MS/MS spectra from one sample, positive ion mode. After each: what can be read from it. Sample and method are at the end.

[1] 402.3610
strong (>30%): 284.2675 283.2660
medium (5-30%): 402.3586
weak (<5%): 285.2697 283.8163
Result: Tentative composition C23H48NO4+. Estimated probability 0.63. RT 8.1 min.
Annotated peaks: m/z 283.2660 C18H35O2+ (loss of C5H13NO2) | m/z 402.3586 C23H48NO4+ (precursor)
Possible structures for C23H48NO4 [M]+ (probability): 2-hexadecanoyloxyethyl-bis(2-hydroxyethyl)-methylazanium, CCCCCCCCCCCCCCCC(=O)OCC[N+](C)(CCO)CCO, p=0.47 | none of these, p=0.53

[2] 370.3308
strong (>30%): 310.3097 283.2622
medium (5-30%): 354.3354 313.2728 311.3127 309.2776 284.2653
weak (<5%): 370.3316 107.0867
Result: Likely formula C22H43NO3 ([M+H]+, ion C22H44NO3+). Estimated probability 0.72. RT 8.2 min.
Annotated peaks: m/z 283.2622 C18H35O2+ (loss of C4H9NO) | m/z 309.2776 C20H37O2+ (loss of C2H7NO) | m/z 310.3097 C20H40NO+ (loss of C2H4O2) | m/z 313.2728 C19H37O3+ (loss of C3H7N) | m/z 370.3316 C22H44NO3+ (precursor)
Possible structures for C22H43NO3 [M+H]+ (probability): 2-(octadecanoylamino)ethyl acetate, CCCCCCCCCCCCCCCCCC(=O)NCCOC(C)=O, p=0.07 | none of these, p=0.93

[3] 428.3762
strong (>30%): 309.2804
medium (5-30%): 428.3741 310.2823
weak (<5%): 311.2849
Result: Tentatively CCCCCCCCC=CCCCCCCCC(=O)OCC[N+](C)(CCO)CCO or a related isomer (C25H50NO4, [M]+). Estimated probability 0.59. RT 8.2 min.
Annotated peaks: m/z 309.2804 C20H37O2+ (loss of C5H13NO2) | m/z 428.3741 C25H50NO4+ (precursor)
Possible structures for C25H50NO4 [M]+ (probability): CCCCCCCCC=CCCCCCCCC(=O)OCC[N+](C)(CCO)CCO, p=0.59 | none of these, p=0.41

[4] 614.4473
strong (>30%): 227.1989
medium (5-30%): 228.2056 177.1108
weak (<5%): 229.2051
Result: [M+NH4]+ of C30H60O11; probably CCCCCCCCCCCC(=O)OCCOCCOCCOCCOCCOCCOCCOCCOCCO or a near isomer. Class: Fatty Acyls. Estimated probability 0.70. RT 8.2 min.
Annotated peaks: m/z 227.1989 C14H27O2+
Possible structures for C30H60O11 [M+NH4]+ (probability): CCCCCCCCCCCC(=O)OCCOCCOCCOCCOCCOCCOCCOCCOCCO, p=0.70 | none of these, p=0.30

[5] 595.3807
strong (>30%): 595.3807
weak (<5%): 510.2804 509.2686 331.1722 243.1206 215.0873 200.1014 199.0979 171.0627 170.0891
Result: Tentative composition C33H55O9+. This scan alone may not settle the call. Estimated probability 0.79. RT 8.4 min.
Annotated peaks: m/z 199.0979 C10H15O4+ | m/z 215.0873 C17H11+ | m/z 243.1206 C12H19O5+ | m/z 331.1722 C16H27O7+ | m/z 509.2686 C27H41O9+ (loss of C6H14) | m/z 595.3807 C33H55O9+ (precursor)

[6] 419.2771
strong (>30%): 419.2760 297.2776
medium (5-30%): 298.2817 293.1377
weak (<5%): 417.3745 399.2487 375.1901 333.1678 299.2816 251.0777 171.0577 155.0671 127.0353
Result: Tentative composition C23H40NaO5+. Another ion of the same compound would help confirm this. Estimated probability 0.67. RT 8.5 min.
Annotated peaks: m/z 127.0353 C4H8NaO3+ | m/z 155.0671 C6H12NaO3+ | m/z 293.1377 C14H22NaO5+ (loss of C9H18) | m/z 297.2776 C19H37O2+ (loss of C4H3NaO3) | m/z 333.1678 C17H26NaO5+ (loss of C6H14) | m/z 419.2760 C23H40NaO5+ (precursor)

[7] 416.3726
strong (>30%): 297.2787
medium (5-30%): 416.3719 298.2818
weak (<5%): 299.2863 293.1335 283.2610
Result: Tentative composition C24H50NO4+. Estimated probability 0.75. RT 8.5 min.
Annotated peaks: m/z 297.2787 C19H37O2+ (loss of C5H13NO2) | m/z 416.3719 C24H50NO4+ (precursor)
Possible structures for C24H50NO4 [M]+ (probability): CCCCCCCCCCCCCCCCC(=O)OCC[N+](C)(CCO)CCO (in silico), p=0.11 | none of these, p=0.89

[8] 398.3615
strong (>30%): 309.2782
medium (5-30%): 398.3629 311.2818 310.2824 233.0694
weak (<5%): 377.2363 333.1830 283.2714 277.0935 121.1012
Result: Tentatively CCCCCCCCC=CCCCCCCCC(=O)OCC[N+](C)(C)CCO or a related isomer (C24H48NO3, [M]+). Class: Fatty Acyls. Estimated probability 0.58. RT 8.5 min.
Annotated peaks: m/z 309.2782 C20H37O2+ (loss of C4H11NO) | m/z 398.3629 C24H48NO3+ (precursor)
Possible structures for C24H48NO3 [M]+ (probability): CCCCCCCCC=CCCCCCCCC(=O)OCC[N+](C)(C)CCO, p=0.58 | none of these, p=0.42

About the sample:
Species named by the depositors: Homo sapiens
Mass spectrometer: maXis
This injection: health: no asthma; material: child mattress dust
Study: Mattress Dust
Tags: asthma
